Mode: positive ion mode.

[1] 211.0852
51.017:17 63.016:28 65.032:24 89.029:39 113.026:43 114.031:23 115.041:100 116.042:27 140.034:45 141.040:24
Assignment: Ion formula probably C13H11N2O+. A better scan would help confirm this. Much of the strong signal is not assigned to this ion. Observed at 119 s.

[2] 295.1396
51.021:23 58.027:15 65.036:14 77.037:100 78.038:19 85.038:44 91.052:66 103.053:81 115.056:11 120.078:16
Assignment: Ion formula probably C16H20N2NaO2+. This ion alone may not settle the call. Observed at 95 s.

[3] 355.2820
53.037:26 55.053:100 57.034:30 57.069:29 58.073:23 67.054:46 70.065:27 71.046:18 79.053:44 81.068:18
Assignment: By mass alone: 70.065 C4H8N+, 57.069 C4H9+, 57.034 C3H5O+, 55.053 C4H7+. Possible markers: 70.065 (proline immonium). Formula: undetermined. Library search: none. Observed at 151 s.

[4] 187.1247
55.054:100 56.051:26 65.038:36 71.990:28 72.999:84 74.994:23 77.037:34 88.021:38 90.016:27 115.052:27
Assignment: Ion C9H19N2S+, likely [M+H]+ of C9H18N2S; structure open. A better scan would help confirm this. Observed at 110 s.

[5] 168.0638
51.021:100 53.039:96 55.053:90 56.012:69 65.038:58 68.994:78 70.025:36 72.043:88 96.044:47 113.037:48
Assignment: Fragment formulas: 96.044 C5H6NO+, 72.043 C3H6NO+, 65.038 C5H5+, 56.012 C2H2NO+, 55.053 C4H7+, 53.039 C4H5+. Ion C8H10NO3+, likely [M+H]+ of C8H9NO3; structure open. Observed at 96 s.

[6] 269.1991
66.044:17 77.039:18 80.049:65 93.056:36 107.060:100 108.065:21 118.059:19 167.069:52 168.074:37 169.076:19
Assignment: Ion C18H25N2+, likely [M+H]+ of C18H24N2; structure open. A better scan would help confirm this. Observed at 115 s.
Ranked candidates for C18H24N2 [M+H]+: 6PPD, CC(C)CC(C)Nc1ccc(Nc2ccccc2)cc1 (22%); 4-N-hexan-2-yl-1-N-phenylbenzene-1,4-diamine, CCCCC(C)Nc1ccc(Nc2ccccc2)cc1 (11%); other (67%)

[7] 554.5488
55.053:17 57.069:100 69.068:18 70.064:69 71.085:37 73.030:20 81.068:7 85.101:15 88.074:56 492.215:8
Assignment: Ion formula probably C35H72NO3+. Observed at 144 s.

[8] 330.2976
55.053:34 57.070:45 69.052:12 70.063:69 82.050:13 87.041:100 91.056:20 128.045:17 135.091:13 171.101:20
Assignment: Ion formula C19H40NO3+; adduct and structure open. A better scan would help confirm this. Much of the strong signal is not assigned to this ion. Observed at 137 s.

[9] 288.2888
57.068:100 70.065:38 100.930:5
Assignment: Ion formula probably C17H38NO2+. Much of the strong signal is not assigned to this ion. Observed at 129 s.

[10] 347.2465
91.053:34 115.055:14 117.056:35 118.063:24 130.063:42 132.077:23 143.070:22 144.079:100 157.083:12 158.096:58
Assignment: Main product ions: 158.096 C11H12N+, 144.079 C10H10N+, 91.053 C7H7+. Ion formula probably C24H31N2+. Observed at 168 s.
Ranked candidates for C24H30N2 [M+H]+: CC1=CC(C)(C)Nc2ccc(C3(C)CC(C)(C)Nc4ccccc43)cc21 (16%); other (84%)

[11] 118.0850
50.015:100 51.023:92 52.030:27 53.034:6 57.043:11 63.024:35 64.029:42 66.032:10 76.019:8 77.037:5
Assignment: Ion formula probably C5H12NO2+. A better scan would help confirm this. Observed at 86 s.

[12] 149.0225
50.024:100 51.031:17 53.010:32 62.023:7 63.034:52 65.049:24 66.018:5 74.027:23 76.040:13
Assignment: Ion formula probably C8H5O3+. Much of the strong signal is not assigned to this ion. Observed at 125 s.

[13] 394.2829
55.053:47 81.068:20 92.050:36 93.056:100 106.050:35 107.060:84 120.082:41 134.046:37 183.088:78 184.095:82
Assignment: By mass alone: 92.050 C6H6N+, 55.053 C4H7+. Formula: undetermined. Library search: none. Observed at 163 s.

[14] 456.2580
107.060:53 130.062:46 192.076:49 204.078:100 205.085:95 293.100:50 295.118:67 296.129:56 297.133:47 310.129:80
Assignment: Formula: undetermined. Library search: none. Observed at 101 s.

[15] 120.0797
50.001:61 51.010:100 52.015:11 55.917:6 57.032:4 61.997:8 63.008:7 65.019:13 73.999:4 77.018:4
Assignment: Ion formula C8H10N+; adduct and structure open. A better scan would help confirm this. Observed at 81 s.

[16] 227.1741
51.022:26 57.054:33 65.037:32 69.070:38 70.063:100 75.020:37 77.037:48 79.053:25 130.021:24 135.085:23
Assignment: Ion formula probably C12H23N2O2+. A better scan would help confirm this. Much of the strong signal is not assigned to this ion. Observed at 90 s.

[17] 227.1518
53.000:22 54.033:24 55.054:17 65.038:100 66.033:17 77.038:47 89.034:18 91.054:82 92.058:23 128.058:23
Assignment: Ion C15H19N2+, likely [M+H]+ of C15H18N2; structure open. A better scan would help confirm this. Observed at 86 s.

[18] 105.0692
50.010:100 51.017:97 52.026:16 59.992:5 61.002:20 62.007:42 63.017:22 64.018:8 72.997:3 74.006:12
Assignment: Ion formula C8H9+; adduct and structure open. Much of the strong signal is not assigned to this ion. Observed at 120 s.

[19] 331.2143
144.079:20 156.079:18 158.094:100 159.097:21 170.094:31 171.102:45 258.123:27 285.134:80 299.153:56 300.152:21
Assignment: Ion formula probably C23H27N2+. A better scan would help confirm this. Much of the strong signal is not assigned to this ion. Observed at 109 s.

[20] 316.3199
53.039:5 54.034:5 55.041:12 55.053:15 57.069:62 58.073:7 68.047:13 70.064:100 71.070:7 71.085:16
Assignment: Main product ions: 71.085 C5H11+, 70.064 C4H8N+, 57.069 C4H9+, 55.053 C4H7+. [M+H]+ of C19H41NO2; a weak lead is 2-[2-hydroxyethyl(pentadecyl)amino]ethanol, CCCCCCCCCCCCCCCN(CCO)CCO or something close to it. Likely class: Organonitrogen compounds. Observed at 144 s.
Ranked candidates for C19H41NO2 [M+H]+: 2-[2-hydroxyethyl(pentadecyl)amino]ethanol, CCCCCCCCCCCCCCCN(CCO)CCO (54%); other (46%)

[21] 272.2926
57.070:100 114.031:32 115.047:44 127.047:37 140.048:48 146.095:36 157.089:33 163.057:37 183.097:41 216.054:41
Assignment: Ion formula probably C17H38NO+. A better scan would help confirm this. Much of the strong signal is not assigned to this ion. Observed at 141 s.

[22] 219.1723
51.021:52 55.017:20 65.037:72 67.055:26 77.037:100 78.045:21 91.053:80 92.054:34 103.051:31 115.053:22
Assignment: Ion formula C15H23O+; adduct and structure open. A better scan would help confirm this. Much of the strong signal is not assigned to this ion. Observed at 110 s.

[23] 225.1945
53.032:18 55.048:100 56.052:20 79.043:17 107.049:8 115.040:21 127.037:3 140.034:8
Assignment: Ion formula C13H25N2O+; adduct and structure open. A better scan would help confirm this. Much of the strong signal is not assigned to this ion. Observed at 123 s.

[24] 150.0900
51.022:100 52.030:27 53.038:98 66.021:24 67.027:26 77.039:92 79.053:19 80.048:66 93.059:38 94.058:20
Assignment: Fragments: 80.048 C5H6N+, 77.039 C6H5+, 53.038 C4H5+, 51.022 C4H3+. Ion C9H12NO+, likely [M+H]+ of C9H11NO; structure open. Observed at 88 s.
Ranked candidates for C9H11NO [M+H]+: 4-(Dimethylamino)benzaldehyde, CN(C)c1ccc(C=O)cc1 (18%); 5-acetyl-2,3-dihydro-1H-pyrrolizine, CC(=O)c1ccc2n1CCC2 (4%); other (78%)

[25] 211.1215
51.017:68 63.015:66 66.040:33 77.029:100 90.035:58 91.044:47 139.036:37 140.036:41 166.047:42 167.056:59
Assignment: Ion formula probably C14H15N2+. A better scan would help confirm this. Much of the strong signal is not assigned to this ion. Observed at 116 s.

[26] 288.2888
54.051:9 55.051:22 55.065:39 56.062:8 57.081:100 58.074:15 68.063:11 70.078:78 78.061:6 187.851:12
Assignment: Ion formula C17H38NO2+; adduct and structure open. A better scan would help confirm this. Much of the strong signal is not assigned to this ion. Observed at 127 s.

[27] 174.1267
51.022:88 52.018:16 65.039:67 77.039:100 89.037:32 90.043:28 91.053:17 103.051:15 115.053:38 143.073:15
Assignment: Precursor loses C3H9N to 115.053. Fragments: 77.039 C6H5+, 65.039 C5H5+, 51.022 C4H3+. Tentatively 2,2,4-Trimethyl-1,2-dihydroquinoline, CC1=CC(C)(C)Nc2ccccc21 (C12H15N, [M+H]+). Observed at 152 s.
Ranked candidates for C12H15N [M+H]+: 2,2,4-Trimethyl-1,2-dihydroquinoline, CC1=CC(C)(C)Nc2ccccc21 (55%); other (45%)

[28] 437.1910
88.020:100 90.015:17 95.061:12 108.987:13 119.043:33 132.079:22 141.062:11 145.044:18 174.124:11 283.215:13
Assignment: Ion formula probably C24H30NaO6+. A better scan would help confirm this. Much of the strong signal is not assigned to this ion. Observed at 133 s.

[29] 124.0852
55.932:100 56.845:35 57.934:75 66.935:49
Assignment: Likely inorganic or metal-containing ion. A better scan would help confirm this. Observed at 100 s.

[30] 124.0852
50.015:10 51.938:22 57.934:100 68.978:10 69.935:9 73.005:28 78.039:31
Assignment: Likely inorganic or metal-containing ion. A better scan would help confirm this. Observed at 101 s.

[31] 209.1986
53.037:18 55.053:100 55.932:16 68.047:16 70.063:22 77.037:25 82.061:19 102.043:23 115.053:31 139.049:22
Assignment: Ion formula probably C13H25N2+. A better scan would help confirm this. Observed at 96 s.

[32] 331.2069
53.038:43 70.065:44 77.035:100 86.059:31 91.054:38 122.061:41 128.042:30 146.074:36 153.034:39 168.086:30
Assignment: By mass alone: 86.059 C4H8NO+, 70.065 C4H8N+. Possible markers: 70.065 (proline immonium). Formula: undetermined. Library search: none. Observed at 87 s.

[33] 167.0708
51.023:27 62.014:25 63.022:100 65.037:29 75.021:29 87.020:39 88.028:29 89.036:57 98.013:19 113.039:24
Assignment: Precursor loses 3 H2O to 113.039. Formula: undetermined. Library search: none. Observed at 106 s.

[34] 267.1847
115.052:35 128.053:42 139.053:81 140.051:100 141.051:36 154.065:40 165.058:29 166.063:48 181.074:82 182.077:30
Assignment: Likely calcium adduct ion: CaC14H29NO+. Observed at 105 s.

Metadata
Source: Antarctic bacteria
Mass spectrometer: Agilent QTOF
Study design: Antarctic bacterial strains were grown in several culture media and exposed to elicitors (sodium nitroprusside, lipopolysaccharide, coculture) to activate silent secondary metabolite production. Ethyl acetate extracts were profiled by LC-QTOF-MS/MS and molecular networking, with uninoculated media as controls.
Run details: medium: YES
Data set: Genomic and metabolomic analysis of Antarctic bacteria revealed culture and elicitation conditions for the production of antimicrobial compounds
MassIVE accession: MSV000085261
